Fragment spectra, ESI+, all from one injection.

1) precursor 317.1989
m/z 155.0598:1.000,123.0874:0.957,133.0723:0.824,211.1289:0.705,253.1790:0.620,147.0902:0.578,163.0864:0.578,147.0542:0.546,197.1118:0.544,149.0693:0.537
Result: No confident formula. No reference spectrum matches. Retention time: 236 s.

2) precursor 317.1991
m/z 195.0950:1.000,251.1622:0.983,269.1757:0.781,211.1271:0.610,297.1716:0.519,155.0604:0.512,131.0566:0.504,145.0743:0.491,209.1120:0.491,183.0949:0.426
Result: No confident formula. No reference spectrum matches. Retention time: 238 s.

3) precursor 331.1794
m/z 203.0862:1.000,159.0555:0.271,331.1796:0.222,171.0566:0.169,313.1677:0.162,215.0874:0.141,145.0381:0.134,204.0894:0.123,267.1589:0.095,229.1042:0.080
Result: Precursor loses H2O to 313.1677. Ranked ion formulas (unconfirmed): C15H28N2O4P+ (58% of fragment height). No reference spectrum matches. Retention time: 239 s.

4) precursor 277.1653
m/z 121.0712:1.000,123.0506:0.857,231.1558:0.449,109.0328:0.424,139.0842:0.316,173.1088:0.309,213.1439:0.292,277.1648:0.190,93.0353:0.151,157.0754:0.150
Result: No confident formula. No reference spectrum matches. Retention time: 239 s.

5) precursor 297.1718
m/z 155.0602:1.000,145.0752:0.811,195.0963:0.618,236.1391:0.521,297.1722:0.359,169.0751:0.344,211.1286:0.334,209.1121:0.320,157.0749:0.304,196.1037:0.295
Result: No confident formula. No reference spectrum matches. Retention time: 240 s.

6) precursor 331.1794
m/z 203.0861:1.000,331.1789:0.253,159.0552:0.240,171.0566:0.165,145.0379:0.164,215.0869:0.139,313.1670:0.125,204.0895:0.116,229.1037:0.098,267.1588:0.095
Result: No confident formula. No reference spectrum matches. Retention time: 240 s.

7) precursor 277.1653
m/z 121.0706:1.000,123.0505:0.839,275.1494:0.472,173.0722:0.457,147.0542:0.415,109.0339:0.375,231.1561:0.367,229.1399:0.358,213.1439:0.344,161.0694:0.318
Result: No confident formula. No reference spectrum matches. Retention time: 241 s.

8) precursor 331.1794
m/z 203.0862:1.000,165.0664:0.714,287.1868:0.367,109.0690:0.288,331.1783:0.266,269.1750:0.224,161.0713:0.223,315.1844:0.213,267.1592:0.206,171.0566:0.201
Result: No confident formula. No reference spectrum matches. Retention time: 242 s.

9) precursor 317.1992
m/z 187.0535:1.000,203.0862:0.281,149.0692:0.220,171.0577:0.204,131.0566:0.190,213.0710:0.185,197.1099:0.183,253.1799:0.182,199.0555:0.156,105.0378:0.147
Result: No confident formula. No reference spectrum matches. Retention time: 243 s.

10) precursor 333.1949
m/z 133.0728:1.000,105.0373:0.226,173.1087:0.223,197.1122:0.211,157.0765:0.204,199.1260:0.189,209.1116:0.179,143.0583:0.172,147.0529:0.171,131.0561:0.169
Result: Low-mass fragments fit 157.0765 C10H9N2+. No confident formula. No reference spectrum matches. Retention time: 244 s.

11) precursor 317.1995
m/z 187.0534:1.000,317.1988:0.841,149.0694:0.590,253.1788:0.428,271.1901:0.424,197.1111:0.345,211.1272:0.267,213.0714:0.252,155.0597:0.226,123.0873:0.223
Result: No confident formula. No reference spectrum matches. Retention time: 245 s.

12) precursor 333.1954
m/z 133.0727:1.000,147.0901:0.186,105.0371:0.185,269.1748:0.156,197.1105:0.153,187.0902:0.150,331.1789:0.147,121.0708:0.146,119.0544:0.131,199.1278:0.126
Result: No confident formula. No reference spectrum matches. Retention time: 246 s.

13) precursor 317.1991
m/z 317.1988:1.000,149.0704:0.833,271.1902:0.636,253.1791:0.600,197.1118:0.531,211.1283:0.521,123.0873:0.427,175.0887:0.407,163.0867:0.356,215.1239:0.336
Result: No confident formula. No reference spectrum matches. Retention time: 247 s.

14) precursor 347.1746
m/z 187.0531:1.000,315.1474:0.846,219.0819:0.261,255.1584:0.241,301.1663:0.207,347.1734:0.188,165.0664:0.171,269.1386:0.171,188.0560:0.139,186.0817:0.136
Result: Precursor loses CH4O to 315.1474. No confident formula. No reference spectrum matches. Retention time: 248 s.

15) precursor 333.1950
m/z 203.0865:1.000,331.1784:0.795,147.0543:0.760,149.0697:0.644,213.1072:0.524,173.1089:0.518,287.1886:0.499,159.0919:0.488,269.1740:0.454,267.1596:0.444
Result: Precursor loses CH2O2 to 287.1886. Low-mass fragments fit 159.0919 C10H11N2+. Possible markers: 159.0919 (tryptophan immonium). No confident formula. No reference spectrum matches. Retention time: 251 s.

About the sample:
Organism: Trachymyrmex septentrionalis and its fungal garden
Instrument: impact HD
Latitude and longitude as deposited: 34.69 N, 78.62 W
Material: fungus garden
Extract: dichloromethane:methanol 2:1
Dataset: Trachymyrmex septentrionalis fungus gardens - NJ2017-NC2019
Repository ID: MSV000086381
